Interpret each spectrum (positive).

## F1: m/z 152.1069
70.942	65
92.900	61
107.085	81	C8H11+ (loss of CH3NO)
111.968	130
124.112	999	C8H14N+ (loss of CO)
125.115	56
129.978	42
152.107	497	C9H14NO+ (precursor)
Call: Likely formula C9H13NO ([M+H]+, ion C9H14NO+). Confidence 0.82. Eluted at 25 s.

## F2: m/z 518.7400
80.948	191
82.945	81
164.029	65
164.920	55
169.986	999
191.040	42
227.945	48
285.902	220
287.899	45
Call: Reads as inorganic or metal-containing ion. Confidence 0.80. Eluted at 17 s.

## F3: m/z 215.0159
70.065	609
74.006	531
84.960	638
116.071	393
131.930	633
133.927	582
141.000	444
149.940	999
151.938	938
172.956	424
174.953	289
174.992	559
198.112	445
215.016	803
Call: No confident formula. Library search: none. Eluted at 23 s.

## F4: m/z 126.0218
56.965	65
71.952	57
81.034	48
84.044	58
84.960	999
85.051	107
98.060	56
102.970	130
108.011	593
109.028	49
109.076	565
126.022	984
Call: [M+H]+ of C2H7NO3S: Taurine, NCCS(=O)(=O)O. Eluted at 18 s.

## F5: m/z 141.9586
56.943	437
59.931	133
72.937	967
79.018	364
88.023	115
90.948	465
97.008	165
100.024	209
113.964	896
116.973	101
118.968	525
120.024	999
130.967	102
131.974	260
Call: Reads as inorganic or metal-containing ion. Confidence 0.80. Eluted at 25 s.

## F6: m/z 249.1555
80.948	60
118.086	999	C5H12NO2+
129.003	51
132.077	51	C4H10N3O2+
134.032	212
143.019	48
147.014	72
189.024	74
191.040	214
191.076	94	C5H11N4O4+ (loss of C4H10)
Call: Tentative composition C9H21N4O4+. This ion alone may not settle the call. Confidence 0.79. Eluted at 18 s.

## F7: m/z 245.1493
69.070	45	C5H9+
84.081	60	C5H10N+
86.060	94	C4H8NO+
86.096	567	C5H12N+
118.942	43
130.086	43	C6H12NO2+
132.065	999	C5H10NO3+
136.953	58
187.006	56
205.016	50
245.149	110	C11H21N2O4+ (precursor)
Call: Tentatively CC(C)CC(N)C(=O)N1CC(O)CC1C(=O)O or a related isomer (C11H20N2O4, [M+H]+). Confidence 0.68. Eluted at 25 s.
Ranked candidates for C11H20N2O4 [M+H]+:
- CC(C)CC(N)C(=O)N1CC(O)CC1C(=O)O, p=68%
- isoleucyl-hydroxyproline, CCC(C)C(N)C(=O)N1CC(O)CC1C(=O)O, p=13%
- something else, p=19%

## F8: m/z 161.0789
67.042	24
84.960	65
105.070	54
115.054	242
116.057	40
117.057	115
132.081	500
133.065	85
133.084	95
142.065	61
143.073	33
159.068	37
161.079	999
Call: Tentative composition C10H10NO+. The selected precursor is its M+1 isotope peak. Confidence 0.70. Eluted at 24 s.

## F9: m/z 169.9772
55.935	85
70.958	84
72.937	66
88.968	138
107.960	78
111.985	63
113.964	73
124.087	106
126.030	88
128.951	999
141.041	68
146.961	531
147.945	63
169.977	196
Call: Reads as inorganic or metal-containing ion. Confidence 0.80. Eluted at 25 s.

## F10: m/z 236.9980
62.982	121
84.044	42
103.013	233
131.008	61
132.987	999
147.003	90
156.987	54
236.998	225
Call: Reads as inorganic or metal-containing ion. A better scan would help confirm this. Confidence 0.78. Eluted at 19 s.

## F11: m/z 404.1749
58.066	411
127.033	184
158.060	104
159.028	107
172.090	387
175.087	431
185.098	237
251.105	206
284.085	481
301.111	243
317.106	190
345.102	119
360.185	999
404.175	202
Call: Mass differences fit CO2 to 360.185, C3H9N to 345.102. Small ions: 58.066 C3H8N+. No confident formula. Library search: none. Eluted at 20 s.

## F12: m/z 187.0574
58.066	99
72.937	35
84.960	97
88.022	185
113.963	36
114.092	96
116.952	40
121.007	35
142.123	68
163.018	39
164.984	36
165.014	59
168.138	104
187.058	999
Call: No confident formula. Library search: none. Eluted at 23 s.

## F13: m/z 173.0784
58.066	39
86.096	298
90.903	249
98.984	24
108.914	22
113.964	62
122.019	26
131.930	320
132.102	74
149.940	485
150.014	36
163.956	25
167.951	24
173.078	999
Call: No confident formula. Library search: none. Eluted at 24 s.

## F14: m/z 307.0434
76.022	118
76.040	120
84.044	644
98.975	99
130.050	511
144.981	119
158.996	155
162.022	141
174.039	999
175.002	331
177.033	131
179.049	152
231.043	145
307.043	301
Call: Mass differences fit C5H8O4 to 175.002. Small ions: 130.050 C5H8NO3+, 84.044 C4H6NO+, 76.040 C2H6NO2+. Commonly read as 84.044 (glutamate or glutamine fragment), though other structures fit. Ranked ion formulas (unconfirmed): C8H12N4O7P+ 0.15. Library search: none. Eluted at 22 s.

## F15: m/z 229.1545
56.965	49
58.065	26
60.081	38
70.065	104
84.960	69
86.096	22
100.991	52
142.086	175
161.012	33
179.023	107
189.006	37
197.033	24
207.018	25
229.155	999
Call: Tentative composition C11H21N2O3+. Eluted at 22 s.

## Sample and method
Organism: Mus musculus
Acquired on: Q Exactive
Sample metadata: extract: methanol-water (4:1); treatment: sleep deprivation; method: C18 reverse phase, positive mode, Q Exactive; strain: C57BL/6N; material: serum
Title: ONR Primary - plasma
